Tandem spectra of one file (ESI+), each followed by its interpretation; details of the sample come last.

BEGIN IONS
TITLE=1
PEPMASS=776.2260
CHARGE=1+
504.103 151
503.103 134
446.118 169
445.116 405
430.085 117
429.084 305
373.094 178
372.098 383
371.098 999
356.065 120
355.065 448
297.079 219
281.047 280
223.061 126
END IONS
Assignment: Reads as siloxane background ion. A better scan would help confirm this. It comes off at 36.6 min.

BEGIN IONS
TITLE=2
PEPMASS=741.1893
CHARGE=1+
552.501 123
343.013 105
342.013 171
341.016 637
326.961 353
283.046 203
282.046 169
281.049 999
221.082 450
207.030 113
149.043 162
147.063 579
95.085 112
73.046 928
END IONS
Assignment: Reads as siloxane background ion. It comes off at 36.6 min.

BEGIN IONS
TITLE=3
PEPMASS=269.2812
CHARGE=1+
171.082 112
168.091 121
115.055 114
109.064 123
103.055 114
95.082 125
93.068 113
83.050 118
81.069 114 C6H9+
77.039 116
69.068 289 C5H9+
57.068 167 C4H9+
55.054 999 C4H7+
53.039 123 C4H5+
END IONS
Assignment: A weak lead: FOH 18:1, C18H36O, [M+H]+. It comes off at 37.0 min.

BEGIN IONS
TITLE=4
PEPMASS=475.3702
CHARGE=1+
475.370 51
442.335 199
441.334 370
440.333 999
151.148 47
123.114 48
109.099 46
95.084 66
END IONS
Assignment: Losses from the precursor: H2O + NH3 to 440.333. Fragments with one fitting formula: 95.084 C7H11+. It comes off at 36.5 min.

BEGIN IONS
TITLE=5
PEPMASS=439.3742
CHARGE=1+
169.085 188 C9H13O3+
162.018 512
160.024 224
135.115 184 C10H15+
118.996 437
110.104 181
109.099 251
107.085 189 C8H11+
97.064 200 C6H9O+
95.086 363
93.068 268 C7H9+
81.068 236 C6H9+
69.070 999 C5H9+
55.053 257 C4H7+
END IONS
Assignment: A weak lead: FA 17:1 ester of 3-hydroxydecanoic acid, C27H50O4, [M+H]+. A better scan would help confirm this. It comes off at 37.0 min.

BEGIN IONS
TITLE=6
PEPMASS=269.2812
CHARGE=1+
151.071 100
123.114 91
109.101 100 C8H13+
105.069 183
98.068 95
91.053 90
83.084 274 C6H11+
72.088 92
71.085 304 C5H11+
69.069 898 C5H9+
67.053 90 C5H7+
59.047 90
57.070 464 C4H9+
55.054 999 C4H7+
END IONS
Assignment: Ion C18H37O+, likely [M+H]+ of C18H36O; structure open. It comes off at 37.3 min.

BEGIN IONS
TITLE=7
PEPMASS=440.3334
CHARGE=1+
162.016 540
160.023 742 C5H6NO5+
153.001 274
138.006 465
137.008 267
134.990 428
134.007 396 C3H4NO5+
133.011 293
121.013 559 C3H5O5+
119.997 241
118.996 999 C3H3O5+
81.069 340 C6H9+
57.070 239 C4H9+
55.054 351 C4H7+
END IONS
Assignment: Tentative composition C25H46NO5+. It comes off at 36.5 min.
Chance of each structure for C25H45NO5 [M+H]+: CCCCCCCCCCCC(CC1OC(=O)C1CCCCCC)OC(=O)CNC=O: 0.10 | Panclicin D, CCCCCCCCCCC1C(=O)OC1CC(CCCCCCC)OC(=O)CNC=O: 0.03 | something else: 0.87

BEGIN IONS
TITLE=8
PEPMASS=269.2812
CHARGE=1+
156.077 148
130.075 150
121.099 309
109.100 154 C8H13+
105.073 149
95.086 152 C7H11+
92.061 150
91.052 153
83.083 148
79.054 227
69.069 903 C5H9+
66.047 150
57.070 296 C4H9+
55.053 999 C4H7+
END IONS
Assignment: Ion formula C18H37O+; adduct and structure open. A better scan would help confirm this. It comes off at 37.0 min.

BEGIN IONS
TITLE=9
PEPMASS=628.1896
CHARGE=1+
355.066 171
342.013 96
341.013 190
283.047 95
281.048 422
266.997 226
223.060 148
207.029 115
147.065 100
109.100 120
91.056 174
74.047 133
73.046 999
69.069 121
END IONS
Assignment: Fragments with one fitting formula: 109.100 C8H13+, 69.069 C5H9+. It comes off at 36.9 min.

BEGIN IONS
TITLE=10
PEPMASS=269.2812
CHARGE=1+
195.117 130
166.932 54
111.042 118
97.062 120
82.070 117
69.070 120 C5H9+
57.069 716 C4H9+
56.057 131
55.085 40
55.053 999 C4H7+
END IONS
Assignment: Ion C18H37O+, likely [M+H]+ of C18H36O; structure open. It comes off at 37.2 min.

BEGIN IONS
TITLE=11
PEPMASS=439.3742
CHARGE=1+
251.234 328 C17H31O+
233.225 588 C17H29+
153.126 999 C10H17O+
135.114 568
123.114 244
118.997 234
111.115 416 C8H15+
97.064 262 C6H9O+
95.084 349 C7H11+
93.070 240 C7H9+
83.084 347 C6H11+
69.069 440 C5H9+
67.054 362 C5H7+
57.069 267 C4H9+
END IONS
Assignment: A weak lead: FA 17:1 ester of 3-hydroxydecanoic acid, C27H50O4, [M+H]+. A better scan would help confirm this. It comes off at 37.0 min.

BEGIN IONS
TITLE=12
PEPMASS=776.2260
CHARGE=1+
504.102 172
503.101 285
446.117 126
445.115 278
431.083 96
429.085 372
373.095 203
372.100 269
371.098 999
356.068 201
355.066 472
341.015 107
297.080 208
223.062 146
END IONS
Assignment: Reads as siloxane background ion. A better scan would help confirm this. It comes off at 36.8 min.

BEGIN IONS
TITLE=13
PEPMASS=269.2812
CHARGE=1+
139.074 120
135.117 120
98.986 129
97.102 231
95.084 187 C7H11+
85.099 219
83.086 646 C6H11+
82.071 119
81.030 129
79.054 119
71.084 161 C5H11+
69.070 999 C5H9+
57.070 351 C4H9+
55.054 749 C4H7+
END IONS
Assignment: A weak lead: FOH 18:1, C18H36O, [M+H]+. It comes off at 37.2 min.

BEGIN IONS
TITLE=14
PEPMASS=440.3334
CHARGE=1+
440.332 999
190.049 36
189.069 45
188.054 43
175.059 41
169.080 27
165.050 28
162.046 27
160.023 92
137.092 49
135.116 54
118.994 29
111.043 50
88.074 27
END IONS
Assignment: Tentative composition C25H46NO5+. A better scan would help confirm this. It comes off at 36.4 min.

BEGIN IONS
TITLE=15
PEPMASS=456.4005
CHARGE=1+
137.129 202
121.098 215
107.084 415 C8H11+
97.100 392 C7H13+
97.062 187
95.087 116
93.068 342 C7H9+
88.074 215
83.085 543 C6H11+
71.049 230 C4H7O+
69.069 999 C5H9+
67.053 210 C5H7+
57.068 394
55.055 521
END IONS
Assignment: Tentative composition C27H54NO4+. It comes off at 37.1 min.

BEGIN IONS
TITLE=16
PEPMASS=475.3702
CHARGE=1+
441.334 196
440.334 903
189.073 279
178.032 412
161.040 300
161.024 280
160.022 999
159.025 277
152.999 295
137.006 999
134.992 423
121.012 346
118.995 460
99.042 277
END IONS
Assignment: Losses from the precursor: H2O + NH3 to 440.334. It comes off at 36.5 min.

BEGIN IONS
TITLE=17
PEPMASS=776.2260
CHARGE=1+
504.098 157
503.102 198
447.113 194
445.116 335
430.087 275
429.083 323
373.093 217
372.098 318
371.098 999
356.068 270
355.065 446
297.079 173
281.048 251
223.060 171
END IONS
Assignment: Reads as siloxane background ion. A better scan would help confirm this. It comes off at 36.8 min.

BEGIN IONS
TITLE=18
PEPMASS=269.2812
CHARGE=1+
224.188 36
158.067 50
131.082 175
95.082 73
93.069 184
91.051 178
79.052 177
69.069 542 C5H9+
57.069 177 C4H9+
56.088 32
55.085 48
55.054 999 C4H7+
END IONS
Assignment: Ion C18H37O+, likely [M+H]+ of C18H36O; structure open. It comes off at 36.4 min.

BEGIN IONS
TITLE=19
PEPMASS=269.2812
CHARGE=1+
212.141 148
179.107 146
175.146 147
165.092 145
114.107 150
110.105 155
109.100 295 C8H13+
83.086 446 C6H11+
81.069 307 C6H9+
71.086 292 C5H11+
69.068 999 C5H9+
59.049 440 C3H7O+
57.070 544 C4H9+
55.054 796 C4H7+
END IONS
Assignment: Ion C18H37O+, likely [M+H]+ of C18H36O; structure open. It comes off at 37.0 min.

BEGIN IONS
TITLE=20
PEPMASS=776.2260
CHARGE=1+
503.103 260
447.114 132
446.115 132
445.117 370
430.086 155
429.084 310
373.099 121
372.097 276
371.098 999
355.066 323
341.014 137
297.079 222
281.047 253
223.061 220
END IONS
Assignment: Reads as siloxane background ion. A better scan would help confirm this. It comes off at 36.7 min.

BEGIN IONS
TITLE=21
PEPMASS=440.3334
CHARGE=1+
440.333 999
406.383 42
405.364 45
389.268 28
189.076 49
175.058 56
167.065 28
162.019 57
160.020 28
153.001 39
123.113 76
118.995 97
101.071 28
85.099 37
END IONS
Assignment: Tentative composition C25H46NO5+. It comes off at 36.5 min.

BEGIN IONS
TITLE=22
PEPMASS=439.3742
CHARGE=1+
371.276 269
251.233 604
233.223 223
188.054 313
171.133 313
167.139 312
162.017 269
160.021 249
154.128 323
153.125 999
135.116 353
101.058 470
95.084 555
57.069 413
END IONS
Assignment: A weak lead: FA 17:1 ester of 3-hydroxydecanoic acid, C27H50O4, [M+H]+. Much of the strong signal is not assigned to this ion. It comes off at 37.1 min.

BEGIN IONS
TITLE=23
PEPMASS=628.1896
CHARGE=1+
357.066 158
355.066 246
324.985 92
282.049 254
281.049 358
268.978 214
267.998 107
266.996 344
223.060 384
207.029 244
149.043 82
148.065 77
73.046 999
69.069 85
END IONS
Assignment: Reads as siloxane background ion. It comes off at 36.8 min.

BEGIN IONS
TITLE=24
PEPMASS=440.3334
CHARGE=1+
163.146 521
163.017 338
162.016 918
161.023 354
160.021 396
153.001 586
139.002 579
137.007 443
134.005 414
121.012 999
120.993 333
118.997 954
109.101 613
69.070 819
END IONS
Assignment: Tentative composition C25H46NO5+. It comes off at 36.6 min.

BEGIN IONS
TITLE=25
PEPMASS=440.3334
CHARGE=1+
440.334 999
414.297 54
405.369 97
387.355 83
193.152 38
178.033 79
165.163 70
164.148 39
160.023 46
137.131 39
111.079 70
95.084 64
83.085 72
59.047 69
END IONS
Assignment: Tentative composition C25H46NO5+. A better scan would help confirm this. It comes off at 36.6 min.

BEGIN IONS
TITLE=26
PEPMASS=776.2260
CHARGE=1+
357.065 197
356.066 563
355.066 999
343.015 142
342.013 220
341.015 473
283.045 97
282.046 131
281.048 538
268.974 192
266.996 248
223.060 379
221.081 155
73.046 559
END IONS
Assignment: Reads as siloxane background ion. It comes off at 36.7 min.

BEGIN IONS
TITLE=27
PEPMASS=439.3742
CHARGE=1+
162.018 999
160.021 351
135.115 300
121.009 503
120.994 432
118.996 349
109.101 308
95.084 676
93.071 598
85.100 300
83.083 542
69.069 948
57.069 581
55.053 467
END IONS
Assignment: Tentative composition C27H51O4+. A better scan would help confirm this. Much of the strong signal is not assigned to this ion. It comes off at 37.1 min.

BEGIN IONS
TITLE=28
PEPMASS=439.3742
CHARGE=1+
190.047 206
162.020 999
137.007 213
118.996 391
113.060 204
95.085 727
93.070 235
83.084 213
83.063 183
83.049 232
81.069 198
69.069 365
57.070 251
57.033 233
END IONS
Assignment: Tentative composition C27H51O4+. A better scan would help confirm this. Much of the strong signal is not assigned to this ion. It comes off at 37.2 min.

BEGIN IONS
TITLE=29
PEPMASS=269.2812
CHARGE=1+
191.182 130
174.067 130
149.131 246
121.099 122
113.058 121
111.043 130
84.091 131
83.085 711 C6H11+
77.040 130
71.085 131 C5H11+
69.069 767 C5H9+
57.067 447
56.058 175
55.054 999 C4H7+
END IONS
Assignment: Ion C18H37O+, likely [M+H]+ of C18H36O; structure open. A better scan would help confirm this. It comes off at 37.0 min.

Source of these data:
Acquired on: 6520 Quadrupole Time-of-Flight LC/MS
Study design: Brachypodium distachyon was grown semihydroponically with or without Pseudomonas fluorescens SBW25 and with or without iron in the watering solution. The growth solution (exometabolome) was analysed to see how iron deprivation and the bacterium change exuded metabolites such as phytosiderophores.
Sample: run type: blank
Data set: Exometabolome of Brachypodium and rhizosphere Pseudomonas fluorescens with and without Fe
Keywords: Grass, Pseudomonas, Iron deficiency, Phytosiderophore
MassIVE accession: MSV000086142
